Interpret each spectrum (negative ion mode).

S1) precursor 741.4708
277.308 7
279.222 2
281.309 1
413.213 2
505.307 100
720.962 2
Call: Tentatively the lipid PA 36:4 (C39H69O8P, [M+HCOO]-). RT 5711 s. CE 35.
Peak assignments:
- 505.307: C29H46O5P-

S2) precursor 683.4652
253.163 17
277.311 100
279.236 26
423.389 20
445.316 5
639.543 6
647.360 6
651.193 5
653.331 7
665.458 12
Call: Ion formula probably C38H68O8P-. Some main peaks are unassigned, so the spectrum may be mixed. RT 5268 s. CE 35.

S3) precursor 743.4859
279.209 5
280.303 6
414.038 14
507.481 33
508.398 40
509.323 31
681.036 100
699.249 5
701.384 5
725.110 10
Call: Ion formula probably C40H72O10P-. Some main peaks are unassigned, so the spectrum may be mixed. RT 5564 s. CE 35.

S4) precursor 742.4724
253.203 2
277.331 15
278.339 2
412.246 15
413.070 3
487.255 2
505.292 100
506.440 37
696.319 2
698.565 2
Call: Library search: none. Candidate ion formulas, none certain: C39H68NO12- 0.19. RT 5563 s. CE 35.

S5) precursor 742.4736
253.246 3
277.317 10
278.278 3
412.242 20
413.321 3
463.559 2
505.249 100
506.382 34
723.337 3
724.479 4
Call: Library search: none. Candidate ion formulas, none certain: C43H70NO5P2- 0.10. RT 5673 s. CE 35.

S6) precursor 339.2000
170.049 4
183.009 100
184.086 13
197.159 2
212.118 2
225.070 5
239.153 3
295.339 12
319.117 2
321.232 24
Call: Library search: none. Candidate ion formulas, none certain: C19H31O3S- 0.09. RT 5141 s. CE 35.

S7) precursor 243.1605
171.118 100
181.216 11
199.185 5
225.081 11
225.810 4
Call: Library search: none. Candidate ion formulas, none certain: C13H23O4- 0.43. RT 5120 s. CE 35.

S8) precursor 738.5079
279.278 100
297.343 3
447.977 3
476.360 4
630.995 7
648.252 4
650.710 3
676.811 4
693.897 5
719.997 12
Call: Ion formula probably C41H73NO8P-. Some main peaks are unassigned, so the spectrum may be mixed. RT 5124 s. CE 35.

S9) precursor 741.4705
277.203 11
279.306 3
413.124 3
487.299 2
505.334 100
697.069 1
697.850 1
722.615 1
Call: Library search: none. Formula: undetermined. RT 5135 s. CE 35.

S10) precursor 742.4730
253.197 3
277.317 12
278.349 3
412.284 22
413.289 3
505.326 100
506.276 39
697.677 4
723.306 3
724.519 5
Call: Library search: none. Candidate ion formulas, none certain: C39H68NO12- 0.46. RT 5646 s. CE 35.

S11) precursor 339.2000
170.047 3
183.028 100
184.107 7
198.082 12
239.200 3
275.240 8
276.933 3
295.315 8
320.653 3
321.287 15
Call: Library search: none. Candidate ion formulas, none certain: C19H31O3S- 0.15. RT 5559 s. CE 35.

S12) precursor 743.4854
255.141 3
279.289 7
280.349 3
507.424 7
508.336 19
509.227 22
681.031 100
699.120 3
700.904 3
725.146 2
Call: Ion formula probably C40H72O10P-. A better scan would help confirm this. Some main peaks are unassigned, so the spectrum may be mixed. RT 4931 s. CE 35.

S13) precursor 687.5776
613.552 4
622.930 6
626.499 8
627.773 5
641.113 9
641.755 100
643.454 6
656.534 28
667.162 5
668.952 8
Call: Ion formula probably C40H79O8-. A better scan would help confirm this. Some main peaks are unassigned, so the spectrum may be mixed. RT 5310 s. CE 35.

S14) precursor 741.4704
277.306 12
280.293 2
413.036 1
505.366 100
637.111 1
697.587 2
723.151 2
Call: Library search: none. Candidate ion formulas, none certain: C40H70O10P- 0.61. Top candidate: [M-H]- of C40H71O10P. RT 4801 s. CE 35.

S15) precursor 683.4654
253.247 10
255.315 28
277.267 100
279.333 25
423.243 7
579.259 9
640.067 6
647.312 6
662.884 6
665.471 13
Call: Ion formula probably C38H68O8P-. RT 5037 s. CE 35.

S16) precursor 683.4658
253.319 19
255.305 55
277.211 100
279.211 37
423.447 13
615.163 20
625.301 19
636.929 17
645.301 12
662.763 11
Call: Ion formula probably C38H68O8P-. RT 4776 s. CE 35.

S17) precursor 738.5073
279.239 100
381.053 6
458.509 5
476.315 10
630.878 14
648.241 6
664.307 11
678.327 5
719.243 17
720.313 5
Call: Ion formula probably C41H73NO8P-. Some main peaks are unassigned, so the spectrum may be mixed. RT 4792 s. CE 35.

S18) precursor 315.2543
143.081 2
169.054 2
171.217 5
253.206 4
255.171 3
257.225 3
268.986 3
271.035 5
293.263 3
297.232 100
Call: Ion formula probably C18H35O4-. Some main peaks are unassigned, so the spectrum may be mixed. RT 5043 s. CE 35.

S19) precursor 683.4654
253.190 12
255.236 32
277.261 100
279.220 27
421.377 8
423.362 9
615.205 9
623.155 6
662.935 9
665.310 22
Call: Ion formula probably C38H68O8P-. A better scan would help confirm this. Some main peaks are unassigned, so the spectrum may be mixed. RT 4898 s. CE 35.

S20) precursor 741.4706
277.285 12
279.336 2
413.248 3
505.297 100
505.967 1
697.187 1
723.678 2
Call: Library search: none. Candidate ion formulas, none certain: C47H65O7- 0.11. RT 5024 s. CE 35.

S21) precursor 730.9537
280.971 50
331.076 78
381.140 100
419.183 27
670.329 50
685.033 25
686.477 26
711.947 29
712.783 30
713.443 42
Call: Ion formula probably C21H17O25P2-. Some main peaks are unassigned, so the spectrum may be mixed. RT 5506 s. CE 35.

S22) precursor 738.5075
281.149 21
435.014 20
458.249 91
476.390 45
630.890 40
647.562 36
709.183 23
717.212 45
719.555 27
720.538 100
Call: Ion formula probably C41H73NO8P-. Some main peaks are unassigned, so the spectrum may be mixed. RT 5066 s. CE 35.

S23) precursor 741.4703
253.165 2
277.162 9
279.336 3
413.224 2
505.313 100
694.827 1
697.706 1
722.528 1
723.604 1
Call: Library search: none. Formula: undetermined. RT 5529 s. CE 35.

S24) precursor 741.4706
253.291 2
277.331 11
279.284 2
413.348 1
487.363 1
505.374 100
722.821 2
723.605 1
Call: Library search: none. Candidate ion formulas, none certain: C40H70O10P- 0.80. Top candidate: [M-H]- of C40H71O10P. RT 5663 s. CE 35.

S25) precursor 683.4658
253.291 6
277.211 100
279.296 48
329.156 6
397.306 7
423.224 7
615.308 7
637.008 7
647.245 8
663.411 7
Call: Ion formula probably C38H68O8P-. RT 4928 s. CE 35.

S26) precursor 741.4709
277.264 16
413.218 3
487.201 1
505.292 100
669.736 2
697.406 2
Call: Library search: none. Candidate ion formulas, none certain: C42H65N2O9- 0.11. RT 5195 s. CE 35.

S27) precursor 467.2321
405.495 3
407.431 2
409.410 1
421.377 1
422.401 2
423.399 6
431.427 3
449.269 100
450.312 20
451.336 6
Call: Ion formula probably C21H39O9S-. Some main peaks are unassigned, so the spectrum may be mixed. RT 5641 s. CE 35.

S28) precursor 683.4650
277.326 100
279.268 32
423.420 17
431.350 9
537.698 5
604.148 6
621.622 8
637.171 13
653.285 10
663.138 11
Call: Ion formula probably C38H68O8P-. A better scan would help confirm this. Some main peaks are unassigned, so the spectrum may be mixed. RT 4955 s. CE 35.

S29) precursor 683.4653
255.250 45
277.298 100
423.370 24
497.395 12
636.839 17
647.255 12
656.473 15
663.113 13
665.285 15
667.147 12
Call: Ion formula probably C38H68O8P-. Another ion of the same compound would help confirm this. Some main peaks are unassigned, so the spectrum may be mixed. RT 5129 s. CE 35.

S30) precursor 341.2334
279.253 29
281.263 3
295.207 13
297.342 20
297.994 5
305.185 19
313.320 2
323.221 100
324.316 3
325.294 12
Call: Ion formula probably C19H33O5-. RT 4695 s. CE 35.

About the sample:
MS platform: LTQ-FT (Thermo Fisher Scientific)
Run details: blank or medium control
Title: LC-MS analysis of parsley
